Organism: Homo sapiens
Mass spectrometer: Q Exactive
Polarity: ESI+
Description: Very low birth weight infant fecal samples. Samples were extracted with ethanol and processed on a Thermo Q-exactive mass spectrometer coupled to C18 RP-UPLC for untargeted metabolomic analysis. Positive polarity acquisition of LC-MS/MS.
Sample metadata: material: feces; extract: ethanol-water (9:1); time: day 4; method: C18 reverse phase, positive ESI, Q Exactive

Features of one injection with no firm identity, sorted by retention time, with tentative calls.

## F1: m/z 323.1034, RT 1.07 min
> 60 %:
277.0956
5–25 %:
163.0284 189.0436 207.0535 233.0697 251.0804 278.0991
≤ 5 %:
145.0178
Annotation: Reads as metal adduct ion.

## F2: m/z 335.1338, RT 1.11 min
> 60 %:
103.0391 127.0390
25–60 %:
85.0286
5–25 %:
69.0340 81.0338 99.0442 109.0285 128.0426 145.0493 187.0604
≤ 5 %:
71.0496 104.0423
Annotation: Likely formula C14H22O9 ([M+H]+, ion C14H23O9+).
Peak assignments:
187.0604 C8H11O5+
145.0493 C6H9O4+
127.0390 C6H7O3+
109.0285 C6H5O2+
103.0391 C4H7O3+
99.0442 C5H7O2+
85.0286 C4H5O2+
81.0338 C5H5O+
71.0496 C4H7O+
69.0340 C4H5O+

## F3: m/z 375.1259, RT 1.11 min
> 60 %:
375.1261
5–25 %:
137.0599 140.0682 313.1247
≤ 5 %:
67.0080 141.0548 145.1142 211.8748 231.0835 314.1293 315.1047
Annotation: Likely formula C14H24O10 ([M+Na]+, ion C14H24NaO10+). This scan alone may not settle the call.
Candidates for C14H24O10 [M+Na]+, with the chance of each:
CCOC1OC(COC(=O)CC(C)(O)CC(=O)O)C(O)C(O)C1O: 10%
CCOC1OC(CO)C(OC(=O)CC(C)(O)CC(=O)O)C(O)C1O: 3%
not listed: 87%
Peak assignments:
375.1261 precursor
315.1047 C12H20NaO8+ (loss of C2H4O2)
313.1247 C13H22NaO7+ (loss of CH2O3)
231.0835 C8H16NaO6+
141.0548 C7H9O3+
137.0599 C8H9O2+

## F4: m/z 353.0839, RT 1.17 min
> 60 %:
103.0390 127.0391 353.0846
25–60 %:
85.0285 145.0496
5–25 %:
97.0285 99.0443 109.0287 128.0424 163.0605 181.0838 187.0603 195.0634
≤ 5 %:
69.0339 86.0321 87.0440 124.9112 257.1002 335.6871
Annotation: Small ions: 103.0390 C4H7O3+, 85.0285 C4H5O2+. Ranked ion formulas (unconfirmed): C14H18NaO9+, score 0.49.

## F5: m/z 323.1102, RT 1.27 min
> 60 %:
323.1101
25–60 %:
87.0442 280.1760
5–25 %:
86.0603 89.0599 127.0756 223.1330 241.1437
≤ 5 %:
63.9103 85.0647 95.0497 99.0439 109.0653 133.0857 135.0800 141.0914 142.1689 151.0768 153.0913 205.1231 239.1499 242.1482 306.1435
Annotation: Small ions: 109.0653 C7H9O+, 95.0497 C6H7O+, 89.0599 C4H9O2+, 87.0442 C4H7O2+, 86.0603 C4H8NO+.

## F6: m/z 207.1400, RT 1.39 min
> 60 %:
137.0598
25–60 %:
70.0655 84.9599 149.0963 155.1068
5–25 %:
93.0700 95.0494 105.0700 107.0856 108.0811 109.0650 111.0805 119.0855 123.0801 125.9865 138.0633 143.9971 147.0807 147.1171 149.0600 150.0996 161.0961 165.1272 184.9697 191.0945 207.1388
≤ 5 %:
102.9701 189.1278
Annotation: Small ions: 147.1171 C11H15+, 107.0856 C8H11+, 105.0700 C8H9+, 93.0700 C7H9+.

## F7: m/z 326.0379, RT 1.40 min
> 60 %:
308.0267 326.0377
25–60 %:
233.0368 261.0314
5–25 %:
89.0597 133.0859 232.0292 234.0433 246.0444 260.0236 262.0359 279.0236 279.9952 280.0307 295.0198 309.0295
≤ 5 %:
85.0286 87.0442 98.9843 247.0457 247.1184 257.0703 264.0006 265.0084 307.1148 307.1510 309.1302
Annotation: Likely Urothion, CSc1c(C(O)CO)sc2nc3nc(N)[nH]c(=O)c3nc12 (C11H11N5O3S2, [M+H]+).
Candidates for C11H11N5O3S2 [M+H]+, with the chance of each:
Urothion, CSc1c(C(O)CO)sc2nc3nc(N)[nH]c(=O)c3nc12: 75%
not listed: 25%
Peak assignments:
326.0377 precursor
308.0267 C11H10N5O2S2+ (loss of H2O)
295.0198 C10H9N5O2S2+•
280.0307 C10H10N5OS2+ (loss of CH2O2)
279.9952 C9H6N5O2S2+ (loss of C2H6O)
279.0236 C10H9N5OS2+•
261.0314 C10H7N5O2S+•
260.0236 C10H6N5O2S+ (loss of CH6OS)
246.0444 C10H8N5OS+ (loss of CH4O2S)
234.0433 C9H8N5OS+ (loss of C2H4O2S)
232.0292 C9H6N5OS+ (loss of C2H6O2S)
87.0442 C4H7O2+

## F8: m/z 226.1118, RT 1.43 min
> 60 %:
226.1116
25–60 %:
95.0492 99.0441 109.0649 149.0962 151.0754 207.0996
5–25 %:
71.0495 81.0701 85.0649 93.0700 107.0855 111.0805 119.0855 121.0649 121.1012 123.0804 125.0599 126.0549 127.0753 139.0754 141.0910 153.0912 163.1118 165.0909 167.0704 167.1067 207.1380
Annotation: Small ions: 119.0855 C9H11+, 107.0855 C8H11+, 93.0700 C7H9+, 81.0701 C6H9+.

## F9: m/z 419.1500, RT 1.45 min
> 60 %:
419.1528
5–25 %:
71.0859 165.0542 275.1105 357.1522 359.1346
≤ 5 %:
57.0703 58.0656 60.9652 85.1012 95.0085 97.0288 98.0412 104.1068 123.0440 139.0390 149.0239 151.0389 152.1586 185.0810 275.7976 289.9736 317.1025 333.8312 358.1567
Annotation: Tentative composition C16H28NaO11+. This scan alone may not settle the call.
Peak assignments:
419.1528 precursor
359.1346 C16H23O9+ (loss of H5NaO2)
357.1522 C15H26NaO8+ (loss of CH2O3)
275.1105 C10H20NaO7+
185.0810 C9H13O4+
165.0542 C9H9O3+
151.0389 C8H7O3+
149.0239 C8H5O3+
139.0390 C7H7O3+
123.0440 C7H7O2+
97.0288 C5H5O2+
85.1012 C6H13+
71.0859 C5H11+
57.0703 C4H9+

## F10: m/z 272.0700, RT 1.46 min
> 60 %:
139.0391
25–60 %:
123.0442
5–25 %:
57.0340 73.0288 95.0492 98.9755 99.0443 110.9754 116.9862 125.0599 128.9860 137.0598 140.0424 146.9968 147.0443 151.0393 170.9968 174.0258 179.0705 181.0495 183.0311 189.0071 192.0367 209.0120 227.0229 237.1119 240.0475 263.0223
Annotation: Small ions: 73.0288 C3H5O2+, 57.0340 C3H5O+. Ranked ion formulas (unconfirmed): C10H14N3O4S+, score 0.43.

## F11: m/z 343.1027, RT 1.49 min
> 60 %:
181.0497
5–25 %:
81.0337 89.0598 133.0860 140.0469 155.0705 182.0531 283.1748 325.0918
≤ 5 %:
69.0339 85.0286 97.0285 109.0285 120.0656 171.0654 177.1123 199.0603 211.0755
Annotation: Tentatively COc1cc(C(=O)OCC2OC(O)C(O)C(O)C2O)cc(OC)c1O or a related isomer (C15H20O10, [M+H-H2O]+).
Candidates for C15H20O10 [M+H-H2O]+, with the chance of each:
COc1cc(C(=O)OCC2OC(O)C(O)C(O)C2O)cc(OC)c1O: 38%
Benzoic acid + 1O, 2MeO, O-Hex, COc1cc(C(=O)OC2OC(CO)C(O)C(O)C2O)cc(OC)c1O: 9%
not listed: 53%
Peak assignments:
325.0918 C15H17O8+ (loss of H2O)
181.0497 C9H9O4+
155.0705 C8H11O3+
133.0860 C6H13O3+
109.0285 C6H5O2+
89.0598 C4H9O2+
85.0286 C4H5O2+
81.0337 C5H5O+

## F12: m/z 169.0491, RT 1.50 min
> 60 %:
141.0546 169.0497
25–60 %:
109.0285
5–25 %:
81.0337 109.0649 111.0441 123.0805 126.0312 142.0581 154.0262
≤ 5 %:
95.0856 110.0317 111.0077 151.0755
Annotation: Likely formula C8H8O4 ([M+H]+, ion C8H9O4+).
Candidates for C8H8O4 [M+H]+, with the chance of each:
2,6-Dimethoxyquinone, COC1=CC(=O)C=C(OC)C1=O: 30%
2,5-Dimethoxy-1,4-benzoquinone, COC1=CC(=O)C(OC)=CC1=O: 17%
4,5-dimethoxycyclohexa-3,5-diene-1,2-dione, COC1=CC(=O)C(=O)C=C1OC: 9%
3,5-dimethoxycyclohexa-3,5-diene-1,2-dione, COC1=CC(=O)C(=O)C(OC)=C1: 5%
not listed: 39%
Peak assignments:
169.0497 precursor
141.0546 C7H9O3+ (loss of CO)
126.0312 C6H6O3+•
111.0441 C6H7O2+ (loss of C2H2O2)
109.0285 C6H5O2+ (loss of C2H4O2)
81.0337 C5H5O+ (loss of C3H4O3)

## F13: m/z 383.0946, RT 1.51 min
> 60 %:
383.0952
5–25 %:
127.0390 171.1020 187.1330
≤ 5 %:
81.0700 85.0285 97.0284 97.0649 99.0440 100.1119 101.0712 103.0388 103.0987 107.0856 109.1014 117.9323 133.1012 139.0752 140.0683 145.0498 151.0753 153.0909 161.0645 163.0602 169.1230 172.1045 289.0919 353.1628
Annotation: Likely formula C15H20O10 ([M+Na]+, ion C15H20NaO10+). This scan alone may not settle the call.
Candidates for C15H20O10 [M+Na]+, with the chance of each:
Benzoic acid + 1O, 2MeO, O-Hex, COc1cc(C(=O)OC2OC(CO)C(O)C(O)C2O)cc(OC)c1O: 8%
Glucosyringic acid, COc1cc(C(=O)O)cc(OC)c1OC1OC(CO)C(O)C(O)C1O: 7%
not listed: 85%
Peak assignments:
383.0952 precursor
289.0919 C12H17O8+ (loss of C3H3NaO2)
171.1020 C9H15O3+
169.1230 C10H17O2+
163.0602 C6H11O5+
153.0909 C9H13O2+
151.0753 C9H11O2+
145.0498 C6H9O4+
139.0752 C8H11O2+
133.1012 C10H13+
127.0390 C6H7O3+
109.1014 C8H13+
107.0856 C8H11+
103.0388 C4H7O3+
99.0440 C5H7O2+
97.0649 C6H9O+
97.0284 C5H5O2+
85.0285 C4H5O2+
81.0700 C6H9+

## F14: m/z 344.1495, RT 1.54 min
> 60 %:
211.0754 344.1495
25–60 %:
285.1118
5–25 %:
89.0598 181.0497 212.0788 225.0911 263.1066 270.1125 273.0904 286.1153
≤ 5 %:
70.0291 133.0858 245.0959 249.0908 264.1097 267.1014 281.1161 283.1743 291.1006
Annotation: Tentative composition C19H22NO5+.
Peak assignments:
344.1495 precursor
291.1006 C19H15O3+ (loss of 2 H2O + NH3)
285.1118 C17H17O4+ (loss of C2H5NO)
273.0904 C19H13O2+ (loss of H9NO3)
270.1125 C16H16NO3+ (loss of C3H6O2)
263.1066 C18H15O2+ (loss of CH7NO3)
249.0908 C17H13O2+ (loss of C2H9NO3)
245.0959 C18H13O+ (loss of CH9NO4)
225.0911 C15H13O2+
211.0754 C14H11O2+
181.0497 C9H9O4+

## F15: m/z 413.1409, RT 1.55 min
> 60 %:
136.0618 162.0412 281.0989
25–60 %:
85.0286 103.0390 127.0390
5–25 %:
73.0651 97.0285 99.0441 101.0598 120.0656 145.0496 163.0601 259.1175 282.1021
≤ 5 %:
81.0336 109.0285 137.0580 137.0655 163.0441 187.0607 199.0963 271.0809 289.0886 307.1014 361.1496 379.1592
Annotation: [M+H]+ of C15H20N6O8; best candidate, uncertain: N6-Threonylcarbamoyladenosine, CC(O)C(NC(=O)Nc1ncnc2c1ncn2C1OC(CO)C(O)C1O)C(=O)O.
Candidates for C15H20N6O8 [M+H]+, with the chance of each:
N6-Threonylcarbamoyladenosine, CC(O)C(NC(=O)Nc1ncnc2c1ncn2C1OC(CO)C(O)C1O)C(=O)O: 66%
CC(O)C(NC(=O)Nc1ncnc2nc[nH]c12)C(=O)OC1OC(CO)C(O)C1O: 4%
not listed: 30%
Peak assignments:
281.0989 C10H13N6O4+
163.0601 C6H11O5+
162.0412 C6H4N5O+
145.0496 C6H9O4+
136.0618 C5H6N5+
127.0390 C6H7O3+
120.0656 C4H10NO3+
109.0285 C6H5O2+
103.0390 C4H7O3+
101.0598 C5H9O2+
99.0441 C5H7O2+
97.0285 C5H5O2+
85.0286 C4H5O2+
73.0651 C4H9O+

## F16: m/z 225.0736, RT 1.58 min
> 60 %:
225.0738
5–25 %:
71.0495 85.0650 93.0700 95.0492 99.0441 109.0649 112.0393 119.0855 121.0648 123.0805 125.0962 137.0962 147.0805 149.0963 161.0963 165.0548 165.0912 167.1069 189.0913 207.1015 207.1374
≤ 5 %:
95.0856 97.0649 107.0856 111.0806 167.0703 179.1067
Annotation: Likely formula C9H14O5 ([M+Na]+, ion C9H14NaO5+).
Peak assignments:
225.0738 precursor
167.0703 C9H11O3+ (loss of H3NaO2)
165.0548 C9H9O3+ (loss of H5NaO2)
123.0805 C8H11O+
121.0648 C8H9O+
111.0806 C7H11O+
109.0649 C7H9O+
107.0856 C8H11+
99.0441 C5H7O2+
97.0649 C6H9O+
95.0856 C7H11+
95.0492 C6H7O+
93.0700 C7H9+
85.0650 C5H9O+
71.0495 C4H7O+

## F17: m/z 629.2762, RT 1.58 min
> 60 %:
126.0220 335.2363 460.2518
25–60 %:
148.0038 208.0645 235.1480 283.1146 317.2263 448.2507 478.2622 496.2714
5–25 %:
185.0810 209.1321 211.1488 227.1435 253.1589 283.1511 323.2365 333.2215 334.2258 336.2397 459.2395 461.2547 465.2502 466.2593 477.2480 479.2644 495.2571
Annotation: Tentative composition C26H49N2O11S2+.
Peak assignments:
478.2622 C22H40NO10+
460.2518 C22H38NO9+
448.2507 C25H38NO4S+
227.1435 C16H19O+
211.1488 C16H19+
208.0645 C7H14NO4S+
185.0810 C9H13O4+
126.0220 C2H8NO3S+

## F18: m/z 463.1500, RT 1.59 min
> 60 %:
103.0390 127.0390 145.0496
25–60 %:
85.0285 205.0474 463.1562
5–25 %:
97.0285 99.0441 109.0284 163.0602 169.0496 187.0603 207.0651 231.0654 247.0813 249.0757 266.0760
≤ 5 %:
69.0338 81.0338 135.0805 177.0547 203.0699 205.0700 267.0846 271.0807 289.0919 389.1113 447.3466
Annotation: Small ions: 103.0390 C4H7O3+, 85.0285 C4H5O2+.

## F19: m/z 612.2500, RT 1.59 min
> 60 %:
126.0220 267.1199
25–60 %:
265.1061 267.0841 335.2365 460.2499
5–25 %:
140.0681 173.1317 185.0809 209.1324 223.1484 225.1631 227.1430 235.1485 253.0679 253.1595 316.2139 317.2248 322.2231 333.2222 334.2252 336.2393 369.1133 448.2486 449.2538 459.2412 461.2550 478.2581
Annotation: Likely formula C26H45NO11S2 ([M+H]+, ion C26H46NO11S2+). This scan alone may not settle the call.
Peak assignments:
461.2550 C23H41O7S+
460.2499 C23H40O7S+•
459.2412 C23H39O7S+
449.2538 C25H37O7+
335.2365 C24H31O+
334.2252 C17H36NOS2+
333.2222 C24H29O+
317.2248 C24H29+
267.1199 C18H19S+
267.0841 C17H15OS+
253.1595 C18H21O+
253.0679 C16H13OS+
235.1485 C18H19+
227.1430 C16H19O+
225.1631 C17H21+
223.1484 C17H19+
209.1324 C16H17+
185.0809 C9H13O4+
173.1317 C13H17+
126.0220 C2H8NO3S+
